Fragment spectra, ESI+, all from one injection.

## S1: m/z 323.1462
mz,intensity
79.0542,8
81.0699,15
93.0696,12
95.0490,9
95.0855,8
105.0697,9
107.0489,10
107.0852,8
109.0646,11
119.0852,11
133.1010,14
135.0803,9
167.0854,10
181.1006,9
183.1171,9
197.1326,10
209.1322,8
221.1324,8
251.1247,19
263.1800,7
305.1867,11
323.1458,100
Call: Tentative composition C15H24NaO6+. This scan alone may not settle the call. Observed at 5.3 min.

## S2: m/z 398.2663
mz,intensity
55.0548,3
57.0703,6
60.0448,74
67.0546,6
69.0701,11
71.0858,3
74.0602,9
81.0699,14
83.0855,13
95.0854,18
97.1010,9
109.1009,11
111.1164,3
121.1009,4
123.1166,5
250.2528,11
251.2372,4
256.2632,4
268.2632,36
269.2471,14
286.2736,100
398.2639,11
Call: Candidate ion formulas, none certain: C18H41NO6P+, score 0.70. Top candidate: [M+H]+ of C18H40NO6P. If C18H41NO6P+: assigned ions: 286.2736 C17H36NO2+, 268.2632 C17H34NO+, 60.0448 C2H6NO+. Observed at 5.4 min.

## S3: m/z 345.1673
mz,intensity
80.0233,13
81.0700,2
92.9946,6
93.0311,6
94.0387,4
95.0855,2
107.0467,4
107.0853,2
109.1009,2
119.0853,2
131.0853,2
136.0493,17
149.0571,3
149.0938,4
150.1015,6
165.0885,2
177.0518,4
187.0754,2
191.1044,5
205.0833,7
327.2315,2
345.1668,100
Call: Ion C18H26NaO5+, likely [M+Na]+ of C18H26O5; structure open. Observed at 5.5 min.

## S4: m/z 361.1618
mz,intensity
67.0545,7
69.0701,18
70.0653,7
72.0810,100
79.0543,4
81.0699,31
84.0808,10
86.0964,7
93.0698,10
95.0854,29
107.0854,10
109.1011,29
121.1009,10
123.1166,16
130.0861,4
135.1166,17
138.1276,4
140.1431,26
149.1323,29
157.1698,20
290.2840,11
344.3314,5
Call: Small ions: 109.1011 C8H13+, 81.0699 C6H9+, 72.0810 C4H10N+. Candidate ion formulas, none certain: C16H21N6O4+, score 0.17. Observed at 5.5 min.

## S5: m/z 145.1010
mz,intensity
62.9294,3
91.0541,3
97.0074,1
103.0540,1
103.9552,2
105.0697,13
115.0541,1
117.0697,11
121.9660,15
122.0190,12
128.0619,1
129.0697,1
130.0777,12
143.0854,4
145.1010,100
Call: Precursor loses C2H4 to 117.0697. Ion C11H13+, likely [M+H-H2O]+ of C11H14O; structure open. This scan alone may not settle the call. Observed at 5.6 min.

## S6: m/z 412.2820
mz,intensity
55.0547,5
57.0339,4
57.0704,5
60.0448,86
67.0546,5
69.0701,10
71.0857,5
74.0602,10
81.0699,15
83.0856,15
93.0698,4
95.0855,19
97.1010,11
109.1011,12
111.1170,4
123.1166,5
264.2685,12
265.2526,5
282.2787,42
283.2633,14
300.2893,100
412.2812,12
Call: Small ions: 95.0855 C7H11+, 81.0699 C6H9+, 60.0448 C2H6NO+. Candidate ion formulas, none certain: C19H43NO6P+, score 0.70. Top candidate: [M+H]+ of C19H42NO6P. Observed at 5.7 min.

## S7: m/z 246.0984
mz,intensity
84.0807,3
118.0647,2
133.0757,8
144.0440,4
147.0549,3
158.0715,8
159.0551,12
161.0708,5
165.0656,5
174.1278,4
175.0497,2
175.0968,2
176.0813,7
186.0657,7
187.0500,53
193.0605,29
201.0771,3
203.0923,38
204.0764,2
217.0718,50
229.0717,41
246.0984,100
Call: Precursor loses NH3 to 229.0717, HNCO to 203.0923. Fragment formulas: 217.0718 C10H9N4O2+, 187.0500 C10H7N2O2+. Tentatively N=C1NC(=O)C(=C2CCNC(=O)c3[nH]ccc32)N1 (C11H11N5O2, [M+H]+). Observed at 5.7 min.
Possible structures for C11H11N5O2 [M+H]+ (probability): 0.59 N=C1NC(=O)C(=C2CCNC(=O)c3[nH]ccc32)N1 | 0.06 NC1=NC(=C2CNC(=O)c3[nH]ccc3C2)C(=O)N1 | 0.35 none of these

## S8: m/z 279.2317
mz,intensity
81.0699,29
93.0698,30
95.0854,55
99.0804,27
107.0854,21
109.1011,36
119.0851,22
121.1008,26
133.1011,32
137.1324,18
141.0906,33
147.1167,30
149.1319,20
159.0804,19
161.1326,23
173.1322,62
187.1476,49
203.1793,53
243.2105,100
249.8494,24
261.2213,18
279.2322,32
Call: Precursor loses H2O to 261.2213, 2 H2O to 243.2105. Small ions: 141.0906 C8H13O2+, 109.1011 C8H13+, 95.0854 C7H11+. Observed at 5.7 min.

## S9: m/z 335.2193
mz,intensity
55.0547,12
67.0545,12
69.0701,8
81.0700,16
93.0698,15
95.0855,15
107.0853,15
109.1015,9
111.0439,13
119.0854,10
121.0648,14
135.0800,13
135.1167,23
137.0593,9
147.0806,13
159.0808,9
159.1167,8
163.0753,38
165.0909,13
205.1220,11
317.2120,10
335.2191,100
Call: Ion C18H32NaO4+, likely [M+Na]+ of C18H32O4; structure open. This scan alone may not settle the call. Observed at 5.8 min.

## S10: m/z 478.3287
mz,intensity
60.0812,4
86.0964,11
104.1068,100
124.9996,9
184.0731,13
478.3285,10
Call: Probably LPC O-16:2, C24H48NO6P, as [M+H]+. Observed at 5.9 min.

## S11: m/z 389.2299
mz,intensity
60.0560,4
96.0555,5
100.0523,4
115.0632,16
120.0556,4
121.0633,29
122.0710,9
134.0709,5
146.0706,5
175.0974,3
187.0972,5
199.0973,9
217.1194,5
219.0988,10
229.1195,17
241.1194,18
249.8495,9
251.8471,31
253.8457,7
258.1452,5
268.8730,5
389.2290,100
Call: Composition C21H34NaO5+; not identified further. This ion alone may not settle the call. Observed at 6.0 min.

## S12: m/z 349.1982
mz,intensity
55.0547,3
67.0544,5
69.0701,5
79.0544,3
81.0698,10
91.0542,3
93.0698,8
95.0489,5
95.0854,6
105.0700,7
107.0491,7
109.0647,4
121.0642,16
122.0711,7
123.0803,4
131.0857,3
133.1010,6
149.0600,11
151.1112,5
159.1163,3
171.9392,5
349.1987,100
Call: Tentative composition C18H30NaO5+. The call may need more than this one scan. Observed at 6.0 min.

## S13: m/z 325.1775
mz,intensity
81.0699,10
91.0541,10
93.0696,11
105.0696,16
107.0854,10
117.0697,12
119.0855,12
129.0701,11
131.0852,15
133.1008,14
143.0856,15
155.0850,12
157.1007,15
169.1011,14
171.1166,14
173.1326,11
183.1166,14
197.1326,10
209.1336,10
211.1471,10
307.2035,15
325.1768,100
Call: Tentative composition C19H26NaO3+. This ion alone may not settle the call. Observed at 6.0 min.

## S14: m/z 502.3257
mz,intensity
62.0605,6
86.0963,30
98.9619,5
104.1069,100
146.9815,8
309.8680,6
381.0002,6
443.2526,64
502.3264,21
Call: Precursor loses C3H9N to 443.2526. Ion C24H50NNaO6P+, likely [M+Na]+ of C24H50NO6P; structure open. Likely class: Glycerophospholipids. Observed at 6.0 min.

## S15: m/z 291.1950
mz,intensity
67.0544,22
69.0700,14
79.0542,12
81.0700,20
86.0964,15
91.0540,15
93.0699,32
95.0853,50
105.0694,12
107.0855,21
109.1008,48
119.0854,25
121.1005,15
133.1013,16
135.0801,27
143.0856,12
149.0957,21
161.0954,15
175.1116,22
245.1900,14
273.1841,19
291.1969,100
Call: Precursor loses H2O to 273.1841, CH2O2 to 245.1900. Small ions: 109.1008 C8H13+, 95.0853 C7H11+, 93.0699 C7H9+. Observed at 6.0 min.

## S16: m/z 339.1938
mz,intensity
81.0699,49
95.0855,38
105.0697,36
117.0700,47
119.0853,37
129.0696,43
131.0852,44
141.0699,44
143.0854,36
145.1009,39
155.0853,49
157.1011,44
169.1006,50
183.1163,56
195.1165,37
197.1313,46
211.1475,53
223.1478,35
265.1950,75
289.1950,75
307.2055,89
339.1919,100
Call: Composition C20H28NaO3+; not identified further. This ion alone may not settle the call. Observed at 6.0 min.

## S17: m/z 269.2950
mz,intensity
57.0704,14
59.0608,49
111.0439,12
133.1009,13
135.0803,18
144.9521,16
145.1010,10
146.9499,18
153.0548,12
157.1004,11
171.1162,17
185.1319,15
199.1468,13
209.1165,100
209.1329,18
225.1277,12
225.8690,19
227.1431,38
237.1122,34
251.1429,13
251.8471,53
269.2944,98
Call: Small ions: 59.0608 C2H7N2+. Observed at 6.0 min.

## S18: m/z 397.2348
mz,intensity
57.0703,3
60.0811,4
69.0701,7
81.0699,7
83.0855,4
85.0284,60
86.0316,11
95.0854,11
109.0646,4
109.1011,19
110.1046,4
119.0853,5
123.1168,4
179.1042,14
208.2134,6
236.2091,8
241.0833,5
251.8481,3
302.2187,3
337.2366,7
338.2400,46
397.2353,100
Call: Tentative composition C21H29N6O2+. This scan alone may not settle the call. Observed at 6.1 min.

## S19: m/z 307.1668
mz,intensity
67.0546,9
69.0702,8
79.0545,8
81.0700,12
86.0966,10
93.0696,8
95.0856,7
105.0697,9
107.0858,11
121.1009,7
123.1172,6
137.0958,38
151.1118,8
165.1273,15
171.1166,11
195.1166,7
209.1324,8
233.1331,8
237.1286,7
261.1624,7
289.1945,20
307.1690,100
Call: Precursor loses CH2O2 to 261.1624. Small ions: 165.1273 C11H17O+, 137.0958 C9H13O+, 81.0700 C6H9+. Observed at 6.1 min.

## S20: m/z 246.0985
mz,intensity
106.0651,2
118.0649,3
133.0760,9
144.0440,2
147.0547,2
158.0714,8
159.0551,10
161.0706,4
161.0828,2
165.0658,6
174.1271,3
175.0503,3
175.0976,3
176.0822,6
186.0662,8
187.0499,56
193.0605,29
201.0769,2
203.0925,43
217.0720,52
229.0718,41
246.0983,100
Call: Precursor loses NH3 to 229.0718, HNCO to 203.0925. Main product ions: 217.0720 C10H9N4O2+, 203.0925 C10H11N4O+, 187.0499 C10H7N2O2+. Tentatively N=C1NC(=O)C(=C2CCNC(=O)c3[nH]ccc32)N1 (C11H11N5O2, [M+H]+). Observed at 6.1 min.
Possible structures for C11H11N5O2 [M+H]+ (probability): 0.59 N=C1NC(=O)C(=C2CCNC(=O)c3[nH]ccc32)N1 | 0.06 NC1=NC(=C2CNC(=O)c3[nH]ccc3C2)C(=O)N1 | 0.35 none of these

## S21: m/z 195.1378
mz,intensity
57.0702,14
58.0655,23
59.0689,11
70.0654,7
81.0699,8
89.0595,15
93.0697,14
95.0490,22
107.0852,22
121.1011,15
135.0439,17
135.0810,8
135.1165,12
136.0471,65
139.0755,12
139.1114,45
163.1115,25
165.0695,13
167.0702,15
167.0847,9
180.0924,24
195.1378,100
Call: Precursor loses CH4O to 163.1115, C4H8 to 139.0755, C2H4O2 to 135.1165. Small ions: 163.1115 C11H15O+, 139.1114 C9H15O+, 58.0655 C3H8N+. Observed at 6.1 min.

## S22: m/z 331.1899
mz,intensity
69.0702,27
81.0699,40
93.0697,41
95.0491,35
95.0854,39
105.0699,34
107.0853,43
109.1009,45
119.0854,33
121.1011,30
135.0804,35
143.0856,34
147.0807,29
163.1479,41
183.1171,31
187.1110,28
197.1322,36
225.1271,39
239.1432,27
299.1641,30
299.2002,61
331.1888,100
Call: Precursor loses CH4O to 299.1641. Composition C20H27O4+; not identified further. Observed at 6.1 min.

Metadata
Source given for the study: environmental samples
MS platform: Q Exactive
Preparation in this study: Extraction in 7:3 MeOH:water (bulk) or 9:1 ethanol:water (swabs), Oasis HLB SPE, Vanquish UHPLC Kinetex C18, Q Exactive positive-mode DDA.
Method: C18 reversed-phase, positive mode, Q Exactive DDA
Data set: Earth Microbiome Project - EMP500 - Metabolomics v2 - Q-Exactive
